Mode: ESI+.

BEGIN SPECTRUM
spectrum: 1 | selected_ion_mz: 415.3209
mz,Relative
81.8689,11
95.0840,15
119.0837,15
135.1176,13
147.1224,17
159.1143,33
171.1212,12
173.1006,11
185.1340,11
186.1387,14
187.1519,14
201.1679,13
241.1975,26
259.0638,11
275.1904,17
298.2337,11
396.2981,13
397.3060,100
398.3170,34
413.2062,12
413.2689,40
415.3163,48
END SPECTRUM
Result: Tentative composition C27H43O3+. It comes off at 379 s.

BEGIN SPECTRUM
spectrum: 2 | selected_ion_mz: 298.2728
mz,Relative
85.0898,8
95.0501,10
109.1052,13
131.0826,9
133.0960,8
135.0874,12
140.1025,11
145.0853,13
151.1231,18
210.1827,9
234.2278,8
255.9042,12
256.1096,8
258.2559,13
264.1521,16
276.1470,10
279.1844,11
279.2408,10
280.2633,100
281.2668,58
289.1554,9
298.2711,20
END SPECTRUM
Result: Composition C18H36NO2+; not identified further. A better scan would help confirm this. Some main peaks are unassigned, so the spectrum may be mixed. It comes off at 386 s.

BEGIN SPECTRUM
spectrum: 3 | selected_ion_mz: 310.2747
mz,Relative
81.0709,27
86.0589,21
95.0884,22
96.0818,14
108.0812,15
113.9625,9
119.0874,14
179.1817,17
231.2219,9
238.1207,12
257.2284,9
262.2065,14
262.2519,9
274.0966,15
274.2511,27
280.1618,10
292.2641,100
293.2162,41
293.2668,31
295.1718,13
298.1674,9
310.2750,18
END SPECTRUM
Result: Tentative composition C19H36NO2+. It comes off at 390 s.

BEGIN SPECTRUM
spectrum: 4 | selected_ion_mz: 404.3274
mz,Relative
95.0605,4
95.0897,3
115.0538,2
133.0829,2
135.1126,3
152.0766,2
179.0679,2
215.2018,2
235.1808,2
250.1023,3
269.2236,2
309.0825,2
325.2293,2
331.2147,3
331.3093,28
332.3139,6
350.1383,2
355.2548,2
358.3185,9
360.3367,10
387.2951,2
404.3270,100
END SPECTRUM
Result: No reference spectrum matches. No confident formula. Neutral losses: CO2 to 360.3367. Small ions: 135.1126 C5H15N2O2+, 115.0538 C9H7+, 95.0605 C5H7N2+. It comes off at 383 s.

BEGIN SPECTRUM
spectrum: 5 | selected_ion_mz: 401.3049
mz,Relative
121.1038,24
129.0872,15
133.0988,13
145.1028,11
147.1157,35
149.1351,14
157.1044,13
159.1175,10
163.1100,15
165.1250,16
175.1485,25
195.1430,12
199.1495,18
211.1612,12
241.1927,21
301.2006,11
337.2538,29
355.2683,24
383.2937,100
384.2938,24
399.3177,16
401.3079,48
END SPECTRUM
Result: Composition C26H41O3+; not identified further. It comes off at 389 s.

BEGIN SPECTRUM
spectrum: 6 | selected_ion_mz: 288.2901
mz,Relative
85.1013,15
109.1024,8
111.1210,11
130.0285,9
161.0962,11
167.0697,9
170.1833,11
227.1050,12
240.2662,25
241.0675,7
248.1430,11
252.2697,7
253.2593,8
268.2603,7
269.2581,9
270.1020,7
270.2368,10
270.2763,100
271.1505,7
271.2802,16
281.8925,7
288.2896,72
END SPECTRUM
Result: Tentative composition C17H38NO2+. It comes off at 392 s.

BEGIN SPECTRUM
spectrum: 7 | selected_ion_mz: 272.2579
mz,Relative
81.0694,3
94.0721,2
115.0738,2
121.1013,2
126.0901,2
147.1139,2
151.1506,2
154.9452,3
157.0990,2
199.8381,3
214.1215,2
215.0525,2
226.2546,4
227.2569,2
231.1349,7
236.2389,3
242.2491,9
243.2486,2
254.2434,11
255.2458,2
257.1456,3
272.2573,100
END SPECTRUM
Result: Composition C16H34NO2+; not identified further. It comes off at 388 s.

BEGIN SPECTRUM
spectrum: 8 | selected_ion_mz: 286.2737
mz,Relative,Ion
86.0577,4,
97.0994,6,
107.0845,4,C8H11+
123.1204,4,
127.1071,5,
127.1207,4,
156.1756,4,
159.0760,3,
177.0970,10,
221.0702,4,
227.1786,6,
233.2242,4,
234.8981,5,
238.2544,15,
250.2490,9,
253.1824,5,
257.0716,3,
265.1524,5,
267.1142,4,
268.2628,100,C17H34NO+ (H2O lost)
269.2715,12,
286.2702,11,precursor
END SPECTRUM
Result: Tentative composition C17H36NO2+. This spectrum alone may not be enough to confirm it. It comes off at 387 s.

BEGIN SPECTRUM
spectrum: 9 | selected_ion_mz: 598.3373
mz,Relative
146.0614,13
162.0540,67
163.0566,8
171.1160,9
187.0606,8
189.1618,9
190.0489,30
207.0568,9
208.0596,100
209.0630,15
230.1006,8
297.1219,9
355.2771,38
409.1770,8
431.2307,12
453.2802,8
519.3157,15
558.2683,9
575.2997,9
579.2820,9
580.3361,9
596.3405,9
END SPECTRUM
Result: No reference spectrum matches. No confident formula. Small ions: 171.1160 C13H15+. It comes off at 389 s.

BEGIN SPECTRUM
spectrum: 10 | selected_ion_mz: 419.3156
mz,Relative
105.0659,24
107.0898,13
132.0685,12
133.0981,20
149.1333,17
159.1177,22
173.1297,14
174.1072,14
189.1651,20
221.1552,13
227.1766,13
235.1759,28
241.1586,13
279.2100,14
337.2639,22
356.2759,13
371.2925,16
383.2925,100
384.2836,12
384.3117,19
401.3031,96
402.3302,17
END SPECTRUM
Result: Composition C26H43O4+; not identified further. It comes off at 391 s.

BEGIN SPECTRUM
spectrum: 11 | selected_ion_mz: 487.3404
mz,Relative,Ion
97.0612,10,
119.0863,11,
145.1015,9,C11H13+
159.1152,19,
161.1314,9,C12H17+
171.1154,9,
173.1336,13,
187.1428,11,
199.1502,11,
201.1631,13,C15H21+
228.7572,9,
247.1688,12,C16H23O2+
433.3097,14,C30H41O2+ (3 H2O lost)
451.3258,9,
452.3253,11,
467.3205,9,
469.3321,100,C30H45O4+ (H2O lost)
470.3283,12,
471.3368,9,
484.5759,9,
485.3271,14,
487.3387,58,precursor
END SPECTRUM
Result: Tentative composition C30H47O5+. It comes off at 381 s.
Candidates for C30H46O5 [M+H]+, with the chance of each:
  Quillaic acid, CC1(C)CCC2(C(=O)O)C(O)CC3(C)C(=CCC4C5(C)CCC(O)C(C)(C=O)C5CCC43C)C2C1 (0.25)
  not listed (0.75)

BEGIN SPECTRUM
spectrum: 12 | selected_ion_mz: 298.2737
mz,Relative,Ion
95.0872,6,
107.0887,5,
115.0742,4,C6H11O2+
121.9914,4,
137.1323,5,C10H17+
146.1078,5,
147.1137,4,
163.1418,4,
208.1761,4,
237.1045,4,
247.1490,4,
250.2559,9,
262.2518,7,C18H32N+ (2 H2O lost)
263.1951,4,
279.2412,4,
280.2293,5,
280.2623,100,C18H34NO+ (H2O lost)
281.2641,21,
282.2733,4,
289.9952,6,
293.8336,7,
298.2711,16,precursor
END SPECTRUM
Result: Likely formula C18H35NO2 ([M+H]+, ion C18H36NO2+). A better scan would help confirm this. It comes off at 393 s.

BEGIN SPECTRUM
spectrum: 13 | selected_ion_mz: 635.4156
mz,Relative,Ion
123.1171,20,C9H15+
141.0187,28,C6H5O4+
159.0326,15,
161.1335,27,
163.1456,12,
173.1363,13,
177.1633,13,C13H21+
191.1797,13,C14H23+
203.1788,22,C15H23+
207.1771,16,
217.1933,17,
221.1888,26,C15H25O+
229.1944,13,C17H25+
233.1870,34,
247.2062,12,
423.3609,82,C30H47O+
424.3669,28,
441.3707,100,C30H49O2+
442.3763,22,
599.3921,34,C36H55O7+ (2 H2O lost)
601.3901,12,
617.3954,13,
END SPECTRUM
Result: Likely formula C36H58O9 ([M+H]+, ion C36H59O9+). It comes off at 382 s.

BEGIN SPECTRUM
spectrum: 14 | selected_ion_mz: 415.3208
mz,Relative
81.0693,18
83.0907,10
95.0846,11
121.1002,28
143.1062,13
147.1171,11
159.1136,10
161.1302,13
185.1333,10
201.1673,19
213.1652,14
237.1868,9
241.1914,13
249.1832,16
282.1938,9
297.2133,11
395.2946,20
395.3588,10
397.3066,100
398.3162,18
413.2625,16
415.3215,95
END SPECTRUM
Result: Composition C27H43O3+; not identified further. It comes off at 380 s.

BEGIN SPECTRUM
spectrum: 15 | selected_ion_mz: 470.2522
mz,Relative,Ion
83.0847,4,
88.0407,10,
106.0499,12,C3H8NO3+
155.0098,10,C3H8O5P+
173.0215,10,C3H10O6P+
175.1493,4,
181.1259,4,
275.1982,3,
285.2425,100,C17H33O3+
286.2486,20,
298.2386,9,
299.2574,3,
365.2096,16,
366.2079,4,
452.2405,14,C20H39NO8P+ (H2O lost)
453.2572,4,
453.3353,4,
455.3107,4,
468.3845,5,
470.2479,37,precursor
END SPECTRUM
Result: Tentatively the lipid LPS 14:0 (C20H40NO9P, [M+H]+). It comes off at 392 s.

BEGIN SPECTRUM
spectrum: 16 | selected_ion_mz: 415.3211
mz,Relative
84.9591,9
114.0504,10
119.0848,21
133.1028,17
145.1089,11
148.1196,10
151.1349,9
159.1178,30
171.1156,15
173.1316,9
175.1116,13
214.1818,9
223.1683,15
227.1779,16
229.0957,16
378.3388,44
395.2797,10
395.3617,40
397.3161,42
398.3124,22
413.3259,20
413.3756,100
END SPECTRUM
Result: Tentative composition C27H43O3+. Some main peaks are unassigned, so the spectrum may be mixed. It comes off at 381 s.

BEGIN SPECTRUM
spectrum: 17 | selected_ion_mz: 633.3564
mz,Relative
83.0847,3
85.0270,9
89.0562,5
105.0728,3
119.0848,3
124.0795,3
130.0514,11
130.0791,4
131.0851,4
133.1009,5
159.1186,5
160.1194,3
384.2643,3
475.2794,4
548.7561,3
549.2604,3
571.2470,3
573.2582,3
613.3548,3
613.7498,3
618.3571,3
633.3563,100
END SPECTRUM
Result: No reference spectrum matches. No confident formula. Small ions: 133.1009 C10H13+, 131.0851 C10H11+, 119.0848 C9H11+. It comes off at 389 s.

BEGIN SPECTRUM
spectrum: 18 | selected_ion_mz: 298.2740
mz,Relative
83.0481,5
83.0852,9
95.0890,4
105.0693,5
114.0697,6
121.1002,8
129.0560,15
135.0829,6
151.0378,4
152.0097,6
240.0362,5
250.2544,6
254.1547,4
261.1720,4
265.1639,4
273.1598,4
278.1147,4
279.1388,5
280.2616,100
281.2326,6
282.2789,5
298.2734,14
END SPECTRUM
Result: Composition C18H36NO2+; not identified further. It comes off at 385 s.

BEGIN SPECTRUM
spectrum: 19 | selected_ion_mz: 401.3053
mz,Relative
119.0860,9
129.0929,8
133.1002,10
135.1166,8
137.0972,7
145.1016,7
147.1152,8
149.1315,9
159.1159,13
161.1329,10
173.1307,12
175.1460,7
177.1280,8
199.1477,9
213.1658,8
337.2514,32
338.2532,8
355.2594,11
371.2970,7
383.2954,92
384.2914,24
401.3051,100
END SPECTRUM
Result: Composition C26H41O3+; not identified further. It comes off at 390 s.

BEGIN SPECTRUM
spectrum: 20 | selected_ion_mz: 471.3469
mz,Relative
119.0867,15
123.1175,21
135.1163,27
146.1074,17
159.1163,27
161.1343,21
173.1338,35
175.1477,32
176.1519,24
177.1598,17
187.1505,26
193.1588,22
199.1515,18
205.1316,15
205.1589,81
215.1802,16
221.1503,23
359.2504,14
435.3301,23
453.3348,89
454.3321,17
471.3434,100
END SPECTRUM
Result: Composition C30H47O4+; not identified further. It comes off at 377 s.

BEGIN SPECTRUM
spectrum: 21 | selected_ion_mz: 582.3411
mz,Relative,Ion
137.0940,4,
145.1012,6,C11H13+
146.0596,76,C9H8NO+
147.0638,15,
150.1415,4,
151.0959,5,C6H15O4+
152.1062,5,C9H14NO+
161.1353,4,
174.0515,24,
192.0654,100,C10H10NO3+
193.0669,8,
208.0603,11,C10H10NO4+
246.0914,4,C17H12NO+
273.1245,4,
280.2662,5,
282.0575,5,
355.2603,6,
373.2722,4,C24H37O3+
392.3124,4,
477.2312,4,
493.1805,4,
582.3484,7,precursor
END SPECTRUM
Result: Tentative composition C34H48NO7+. It comes off at 393 s.

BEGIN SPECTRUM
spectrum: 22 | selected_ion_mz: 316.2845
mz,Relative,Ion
80.0493,1,C5H6N+
107.0844,2,C8H11+
113.0591,1,C6H9O2+
119.0841,1,
125.1221,1,
135.1162,2,C10H15+
142.1582,1,C9H20N+
203.1709,1,
207.2095,1,C15H27+
262.1566,1,
262.2552,2,
263.2386,1,
274.1522,1,
280.2625,7,C18H34NO+ (2 H2O lost)
281.2709,2,
298.2748,11,
298.3141,1,
299.1544,1,
299.2243,1,
299.2812,4,
309.1450,1,
316.2847,100,precursor
END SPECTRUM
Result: Likely formula C18H37NO3 ([M+H]+, ion C18H38NO3+). It comes off at 377 s.

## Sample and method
Source: Mus musculus
Mass spectrometer: Bruker impact HD (Q-TOF)
Study design: Untargeted metabolomics of maternal and fetal samples from mice at embryonic day 15.5 in a maternal immune stimulation (MIA) pregnancy model.
Sample metadata: time: embryonic day 15.5
Data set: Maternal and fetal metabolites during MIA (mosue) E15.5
